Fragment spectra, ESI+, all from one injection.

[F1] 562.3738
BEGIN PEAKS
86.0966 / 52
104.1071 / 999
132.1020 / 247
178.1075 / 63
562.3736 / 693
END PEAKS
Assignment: Tentative composition C32H52NO7+. Likely class: Glycerolipids. Retention 9.7 min.
Peak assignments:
- 86.0966 C5H12N+
- 104.1071 C5H14NO+
- 132.1020 C6H14NO2+
- 178.1075 C7H16NO4+
- 562.3736 C32H52NO7+ (precursor)

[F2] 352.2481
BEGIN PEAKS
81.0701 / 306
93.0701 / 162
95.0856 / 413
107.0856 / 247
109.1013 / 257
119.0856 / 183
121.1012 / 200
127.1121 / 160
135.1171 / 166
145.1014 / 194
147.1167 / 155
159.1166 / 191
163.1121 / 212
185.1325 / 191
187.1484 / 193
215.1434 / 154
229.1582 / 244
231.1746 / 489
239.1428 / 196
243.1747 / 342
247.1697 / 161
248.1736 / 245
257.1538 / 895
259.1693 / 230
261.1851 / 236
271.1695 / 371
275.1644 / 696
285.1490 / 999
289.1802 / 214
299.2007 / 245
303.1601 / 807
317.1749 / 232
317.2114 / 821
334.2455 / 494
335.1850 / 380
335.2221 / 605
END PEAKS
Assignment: Ion C20H34NO4+, likely [M+NH4]+ of C20H30O4; structure open. Retention 9.7 min.
Peak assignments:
- 81.0701 C6H9+
- 93.0701 C7H9+
- 95.0856 C7H11+
- 107.0856 C8H11+
- 109.1013 C8H13+
- 119.0856 C9H11+
- 121.1012 C9H13+
- 127.1121 C8H15O+
- 135.1171 C10H15+
- 145.1014 C11H13+
- 147.1167 C11H15+
- 159.1166 C12H15+ loss of C8H19NO4
- 163.1121 C11H15O+ loss of C9H19NO3
- 185.1325 C14H17+ loss of C6H17NO4
- 187.1484 C14H19+ loss of C6H15NO4
- 231.1746 C16H23O+ loss of C4H11NO3
- 239.1428 C17H19O+ loss of C3H15NO3
- 243.1747 C17H23O+ loss of C3H11NO3
- 247.1697 C16H23O2+ loss of C4H11NO2
- 257.1538 C17H21O2+ loss of C3H13NO2
- 259.1693 C17H23O2+ loss of C3H11NO2
- 261.1851 C17H25O2+ loss of C3H9NO2
- 271.1695 C18H23O2+ loss of C2H11NO2
- 275.1644 C17H23O3+ loss of C3H11NO
- 289.1802 C18H25O3+ loss of C2H9NO
- 299.2007 C20H27O2+ loss of 2 H2O + NH3
- 317.2114 C20H29O3+ loss of H2O + NH3
- 335.2221 C20H31O4+ loss of NH3

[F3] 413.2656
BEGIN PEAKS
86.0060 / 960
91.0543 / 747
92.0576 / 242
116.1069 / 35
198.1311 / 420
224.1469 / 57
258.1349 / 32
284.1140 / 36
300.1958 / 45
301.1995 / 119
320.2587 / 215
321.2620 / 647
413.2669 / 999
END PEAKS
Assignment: Small ions: 91.0543 C7H7+. Often a marker: 91.0543 (benzyl or tropylium); isomers are possible. Tentative formulas, best first: C22H41N2OS2+, score 0.10. Retention 9.7 min.

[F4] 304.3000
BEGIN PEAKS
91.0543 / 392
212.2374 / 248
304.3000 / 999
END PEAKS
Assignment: [M]+ of C21H38N: Benzododecinium, CCCCCCCCCCCC[N+](C)(C)Cc1ccccc1, or an isomer much like it. Likely class: Benzene and substituted derivatives. Retention 9.8 min.
Ranked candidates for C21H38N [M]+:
- Benzododecinium, CCCCCCCCCCCC[N+](C)(C)Cc1ccccc1 (97%)
- other (3%)
Peak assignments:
- 91.0543 C7H7+
- 212.2374 C14H30N+ loss of C7H8
- 304.3000 C21H38N+ (precursor)

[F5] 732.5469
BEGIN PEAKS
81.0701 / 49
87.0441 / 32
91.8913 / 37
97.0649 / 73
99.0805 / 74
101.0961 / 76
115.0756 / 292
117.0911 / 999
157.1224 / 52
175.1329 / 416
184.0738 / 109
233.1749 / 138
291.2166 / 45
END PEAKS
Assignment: [M+NH4]+ of C36H74O13, probably PPG (12), CC(O)COC(C)COC(C)COC(C)COC(C)COC(C)COC(C)COC(C)COC(C)COC(C)COC(C)COC(C)CO. Likely class: Organooxygen compounds. Retention 9.8 min.
Ranked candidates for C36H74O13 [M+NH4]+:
- PPG (12), CC(O)COC(C)COC(C)COC(C)COC(C)COC(C)COC(C)COC(C)COC(C)COC(C)COC(C)COC(C)CO (87%)
- other (13%)
Peak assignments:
- 81.0701 C6H9+
- 97.0649 C6H9O+
- 99.0805 C6H11O+
- 101.0961 C6H13O+
- 115.0756 C6H11O2+
- 117.0911 C6H13O2+
- 157.1224 C9H17O2+
- 175.1329 C9H19O3+
- 184.0738 C9H12O4+•
- 233.1749 C12H25O4+
- 291.2166 C15H31O5+

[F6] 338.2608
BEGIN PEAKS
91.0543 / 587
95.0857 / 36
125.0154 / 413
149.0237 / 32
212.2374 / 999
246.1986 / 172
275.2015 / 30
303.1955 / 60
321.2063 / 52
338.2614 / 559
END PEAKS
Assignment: Ion C21H37ClN+, likely [M]+ of C21H37ClN; structure open. Likely class: Benzene and substituted derivatives. Retention 9.8 min.
Ranked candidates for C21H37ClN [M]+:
- benzyl-(chloromethyl)-dodecyl-methylazanium, CCCCCCCCCCCC[N+](C)(CCl)Cc1ccccc1 (30%)
- [chloro(phenyl)methyl]-dodecyl-dimethylazanium, CCCCCCCCCCCC[N+](C)(C)C(Cl)c1ccccc1 (30%)
- other (40%)
Peak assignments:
- 91.0543 C7H7+
- 125.0154 C7H6Cl+
- 212.2374 C14H30N+ loss of C7H7Cl
- 246.1986 C14H29ClN+ loss of C7H8
- 338.2614 C21H37ClN+ (precursor)

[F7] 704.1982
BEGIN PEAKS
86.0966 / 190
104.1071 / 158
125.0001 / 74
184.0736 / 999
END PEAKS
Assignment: Small ions: 104.1071 C5H14NO+, 86.0966 C5H12N+. Often a marker: 104.1071 (choline); isomers are possible. Retention 9.8 min.

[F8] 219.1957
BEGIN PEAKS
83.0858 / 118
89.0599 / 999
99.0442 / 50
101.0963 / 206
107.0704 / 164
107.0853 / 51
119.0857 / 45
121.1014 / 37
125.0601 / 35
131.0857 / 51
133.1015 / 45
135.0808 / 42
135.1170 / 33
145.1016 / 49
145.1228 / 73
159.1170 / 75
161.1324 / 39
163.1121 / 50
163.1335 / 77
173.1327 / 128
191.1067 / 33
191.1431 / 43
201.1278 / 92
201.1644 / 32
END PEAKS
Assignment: [M+H]+ of C12H26O3; a weak lead is 1-[2-(2-butoxyethoxy)ethoxy]butane, CCCCOCCOCCOCCCC or something close to it. Likely class: Organooxygen compounds. Retention 9.9 min.
Peak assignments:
- 83.0858 C6H11+ loss of C6H16O3
- 101.0963 C6H13O+ loss of C6H14O2
- 107.0704 C4H11O3+ loss of C8H16
- 107.0853 C8H11+ loss of C4H16O3
- 145.1228 C8H17O2+ loss of C4H10O
- 163.1335 C8H19O3+ loss of C4H8

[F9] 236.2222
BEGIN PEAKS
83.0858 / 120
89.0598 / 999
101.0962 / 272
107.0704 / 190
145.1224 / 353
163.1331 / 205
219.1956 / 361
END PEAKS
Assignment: [M+NH4]+ of C12H26O3, probably 1-[2-(2-butoxyethoxy)ethoxy]butane, CCCCOCCOCCOCCCC. Likely class: Organooxygen compounds. Retention 9.9 min.
Ranked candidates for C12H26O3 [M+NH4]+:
- 1-[2-(2-butoxyethoxy)ethoxy]butane, CCCCOCCOCCOCCCC (80%)
- other (20%)
Peak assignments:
- 83.0858 C6H11+ loss of C6H19NO3
- 101.0962 C6H13O+ (piece *CCOCCCC)
- 107.0704 C4H11O3+ loss of C8H19N
- 163.1331 C8H19O3+ (piece *OCCOCCOCCCC)
- 219.1956 C12H27O3+ loss of NH3

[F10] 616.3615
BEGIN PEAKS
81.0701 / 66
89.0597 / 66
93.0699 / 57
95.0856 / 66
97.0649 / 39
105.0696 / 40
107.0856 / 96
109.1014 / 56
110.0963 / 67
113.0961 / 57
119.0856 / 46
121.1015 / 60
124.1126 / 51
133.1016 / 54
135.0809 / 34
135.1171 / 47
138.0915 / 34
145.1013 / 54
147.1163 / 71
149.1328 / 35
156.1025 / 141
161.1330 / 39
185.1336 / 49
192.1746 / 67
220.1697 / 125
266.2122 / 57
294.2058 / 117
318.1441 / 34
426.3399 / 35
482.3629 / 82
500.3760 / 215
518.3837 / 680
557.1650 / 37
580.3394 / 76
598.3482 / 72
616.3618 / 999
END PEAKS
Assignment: Mass differences fit 2 H2O to 580.3394, H3PO4 to 518.3837. Small ions: 161.1330 C12H17+, 156.1025 C8H14NO2+, 149.1328 C11H17+, 145.1013 C11H13+, 135.1171 C10H15+, 135.0809 C9H11O+, 133.1016 C10H13+, 124.1126 C8H14N+, 121.1015 C9H13+, 119.0856 C9H11+, 113.0961 C7H13O+, 110.0963 C7H12N+, 109.1014 C8H13+, 107.0856 C8H11+, 105.0696 C8H9+, 97.0649 C6H9O+, 95.0856 C7H11+, 93.0699 C7H9+, 89.0597 C4H9O2+, 81.0701 C6H9+. Retention 9.9 min.

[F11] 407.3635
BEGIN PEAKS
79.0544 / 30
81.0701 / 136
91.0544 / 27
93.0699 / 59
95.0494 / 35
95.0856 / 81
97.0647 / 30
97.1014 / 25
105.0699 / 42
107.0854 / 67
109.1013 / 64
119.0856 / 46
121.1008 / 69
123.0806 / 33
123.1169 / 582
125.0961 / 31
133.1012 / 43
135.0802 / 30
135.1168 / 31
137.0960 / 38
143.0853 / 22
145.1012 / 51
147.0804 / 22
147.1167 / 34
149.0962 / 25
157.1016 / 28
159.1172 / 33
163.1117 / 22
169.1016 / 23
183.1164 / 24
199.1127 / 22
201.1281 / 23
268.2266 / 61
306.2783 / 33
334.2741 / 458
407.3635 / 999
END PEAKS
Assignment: Ion C25H47N2O2+, likely [M+H]+ of C25H46N2O2; structure open. Retention 9.9 min.
Ranked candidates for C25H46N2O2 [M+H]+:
- CCCCCCCCCCCCC1CC(=O)N(C2CC(C)(C)NC(C)(C)C2)C1=O (38%)
- other (62%)
Peak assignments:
- 79.0544 C6H7+
- 81.0701 C6H9+
- 91.0544 C7H7+
- 93.0699 C7H9+
- 95.0494 C6H7O+
- 95.0856 C7H11+
- 97.0647 C6H9O+
- 97.1014 C7H13+
- 105.0699 C8H9+
- 107.0854 C8H11+
- 109.1013 C8H13+
- 119.0856 C9H11+
- 121.1008 C9H13+
- 123.0806 C8H11O+
- 123.1169 C9H15+
- 125.0961 C8H13O+
- 133.1012 C10H13+
- 135.0802 C9H11O+
- 135.1168 C10H15+
- 137.0960 C9H13O+
- 145.1012 C11H13+
- 147.1167 C11H15+
- 149.0962 C10H13O+
- 157.1016 C12H13+
- 159.1172 C12H15+
- 169.1016 C13H13+
- 183.1164 C14H15+
- 268.2266 C16H30NO2+ loss of C9H17N
- 334.2741 C21H36NO2+ loss of C4H11N
- 407.3635 C25H47N2O2+ (precursor)

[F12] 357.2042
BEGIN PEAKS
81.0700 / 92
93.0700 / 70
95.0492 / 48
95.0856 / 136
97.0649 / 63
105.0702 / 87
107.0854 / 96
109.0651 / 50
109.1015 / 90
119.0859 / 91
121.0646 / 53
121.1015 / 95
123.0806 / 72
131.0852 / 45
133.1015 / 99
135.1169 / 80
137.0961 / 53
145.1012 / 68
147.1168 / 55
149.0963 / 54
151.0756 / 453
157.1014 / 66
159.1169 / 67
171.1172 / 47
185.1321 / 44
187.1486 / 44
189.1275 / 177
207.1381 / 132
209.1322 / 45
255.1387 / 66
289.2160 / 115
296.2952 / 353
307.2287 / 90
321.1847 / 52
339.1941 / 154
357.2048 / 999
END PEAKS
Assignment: Tentative composition C20H30NaO4+. This ion alone may not settle the call. Retention 9.9 min.
Peak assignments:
- 81.0700 C6H9+
- 93.0700 C7H9+
- 95.0492 C6H7O+
- 95.0856 C7H11+
- 97.0649 C6H9O+
- 105.0702 C8H9+
- 107.0854 C8H11+
- 109.0651 C7H9O+
- 109.1015 C8H13+
- 119.0859 C9H11+
- 121.0646 C8H9O+
- 121.1015 C9H13+
- 123.0806 C8H11O+
- 131.0852 C10H11+
- 133.1015 C10H13+
- 135.1169 C10H15+
- 137.0961 C9H13O+
- 145.1012 C11H13+
- 147.1168 C11H15+
- 149.0963 C10H13O+
- 151.0756 C9H11O2+
- 157.1014 C12H13+
- 159.1169 C12H15+ loss of C8H15NaO4
- 171.1172 C13H15+ loss of C7H15NaO4
- 185.1321 C14H17+ loss of C6H13NaO4
- 187.1486 C14H19+ loss of C6H11NaO4
- 189.1275 C13H17O+ loss of C7H13NaO3
- 207.1381 C13H19O2+ loss of C7H11NaO2
- 255.1387 C17H19O2+ loss of C3H11NaO2
- 289.2160 C19H29O2+ loss of CHNaO2
- 339.1941 C20H28NaO3+ loss of H2O
- 357.2048 C20H30NaO4+ (precursor)

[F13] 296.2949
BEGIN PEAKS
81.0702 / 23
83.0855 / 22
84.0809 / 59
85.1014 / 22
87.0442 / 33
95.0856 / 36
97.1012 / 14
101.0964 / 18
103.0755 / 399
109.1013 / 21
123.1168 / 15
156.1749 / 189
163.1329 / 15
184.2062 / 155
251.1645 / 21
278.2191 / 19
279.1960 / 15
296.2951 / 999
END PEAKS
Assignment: Tentative composition C19H38NO+. This spectrum alone may not be enough to confirm it. Retention 9.9 min.
Peak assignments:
- 81.0702 C6H9+
- 83.0855 C6H11+
- 84.0809 C5H10N+
- 85.1014 C6H13+
- 95.0856 C7H11+
- 101.0964 C6H13O+ loss of C13H25N
- 109.1013 C8H13+ loss of C11H25NO
- 156.1749 C10H22N+ loss of C9H16O
- 184.2062 C12H26N+ loss of C7H12O
- 296.2951 C19H38NO+ (precursor)

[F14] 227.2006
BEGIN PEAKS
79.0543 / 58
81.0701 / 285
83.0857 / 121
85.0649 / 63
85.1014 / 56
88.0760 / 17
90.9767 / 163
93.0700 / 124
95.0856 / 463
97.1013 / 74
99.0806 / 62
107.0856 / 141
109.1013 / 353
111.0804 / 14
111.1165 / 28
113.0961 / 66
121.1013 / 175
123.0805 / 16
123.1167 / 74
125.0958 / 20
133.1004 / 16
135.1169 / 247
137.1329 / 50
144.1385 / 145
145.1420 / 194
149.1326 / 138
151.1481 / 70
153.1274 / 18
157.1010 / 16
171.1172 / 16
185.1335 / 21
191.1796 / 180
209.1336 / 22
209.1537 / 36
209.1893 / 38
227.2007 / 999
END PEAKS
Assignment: Ion C14H27O2+, likely [M+H]+ of C14H26O2; structure open. Retention 10.0 min.
Ranked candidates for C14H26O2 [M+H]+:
- 14-hydroxytetradec-9-en-2-one, CC(=O)CCCCCCC=CCCCCO (26%)
- other (74%)
Peak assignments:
- 79.0543 C6H7+ loss of C8H20O2
- 81.0701 C6H9+ loss of C8H18O2
- 83.0857 C6H11+ loss of C8H16O2
- 85.0649 C5H9O+ loss of C9H18O
- 85.1014 C6H13+ loss of C8H14O2
- 93.0700 C7H9+ loss of C7H18O2
- 95.0856 C7H11+ loss of C7H16O2
- 97.1013 C7H13+ loss of C7H14O2
- 99.0806 C6H11O+ loss of C8H16O
- 107.0856 C8H11+ loss of C6H16O2
- 109.1013 C8H13+ loss of C6H14O2
- 111.1165 C8H15+ loss of C6H12O2
- 113.0961 C7H13O+ loss of C7H14O
- 121.1013 C9H13+ loss of C5H14O2
- 123.1167 C9H15+ loss of C5H12O2
- 125.0958 C8H13O+ loss of C6H14O
- 137.1329 C10H17+ loss of C4H10O2
- 149.1326 C11H17+ loss of C3H10O2
- 151.1481 C11H19+ loss of C3H8O2
- 191.1796 C14H23+ loss of 2 H2O
- 209.1893 C14H25O+ loss of H2O
- 227.2007 C14H27O2+ (precursor)

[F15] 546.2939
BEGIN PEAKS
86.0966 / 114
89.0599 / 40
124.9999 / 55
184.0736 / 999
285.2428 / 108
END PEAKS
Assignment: Small ions: 86.0966 C5H12N+. Tentative formulas, best first: C30H41N3NaO5+, score 0.16. Retention 10.0 min.

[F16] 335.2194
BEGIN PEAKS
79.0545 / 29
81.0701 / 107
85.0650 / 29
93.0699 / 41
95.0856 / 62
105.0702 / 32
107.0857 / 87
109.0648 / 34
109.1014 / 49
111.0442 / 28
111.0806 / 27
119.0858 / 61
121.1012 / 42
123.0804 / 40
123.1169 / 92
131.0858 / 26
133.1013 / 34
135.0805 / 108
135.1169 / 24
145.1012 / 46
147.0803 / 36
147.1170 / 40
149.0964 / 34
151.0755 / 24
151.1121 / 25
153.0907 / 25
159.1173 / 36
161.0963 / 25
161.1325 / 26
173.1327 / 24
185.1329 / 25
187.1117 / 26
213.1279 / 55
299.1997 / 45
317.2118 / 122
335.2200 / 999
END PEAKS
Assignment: Ion formula C18H32NaO4+; adduct and structure open. This ion alone may not settle the call. Retention 10.0 min.
Peak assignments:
- 79.0545 C6H7+
- 81.0701 C6H9+
- 85.0650 C5H9O+
- 93.0699 C7H9+
- 95.0856 C7H11+
- 105.0702 C8H9+
- 107.0857 C8H11+
- 109.0648 C7H9O+
- 109.1014 C8H13+
- 111.0442 C6H7O2+
- 111.0806 C7H11O+
- 119.0858 C9H11+
- 121.1012 C9H13+
- 123.0804 C8H11O+
- 123.1169 C9H15+
- 131.0858 C10H11+
- 133.1013 C10H13+
- 135.0805 C9H11O+
- 135.1169 C10H15+
- 145.1012 C11H13+ loss of C7H19NaO4
- 147.0803 C10H11O+ loss of C8H21NaO3
- 147.1170 C11H15+ loss of C7H17NaO4
- 149.0964 C10H13O+ loss of C8H19NaO3
- 151.0755 C9H11O2+ loss of C9H21NaO2
- 151.1121 C10H15O+ loss of C8H17NaO3
- 153.0907 C9H13O2+ loss of C9H19NaO2
- 159.1173 C12H15+ loss of C6H17NaO4
- 161.0963 C11H13O+ loss of C7H19NaO3
- 161.1325 C12H17+ loss of C6H15NaO4
- 173.1327 C13H17+ loss of C5H15NaO4
- 335.2200 C18H32NaO4+ (precursor)

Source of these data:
Source given for the study: Ocean Environmental Samples
Mass spectrometer: Q Exactive
Study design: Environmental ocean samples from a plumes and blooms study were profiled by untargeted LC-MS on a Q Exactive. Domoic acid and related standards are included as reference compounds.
Sample: method: Q Exactive LC-MS
Study: 220420 PlumesBlooms EnvMetabOrbi
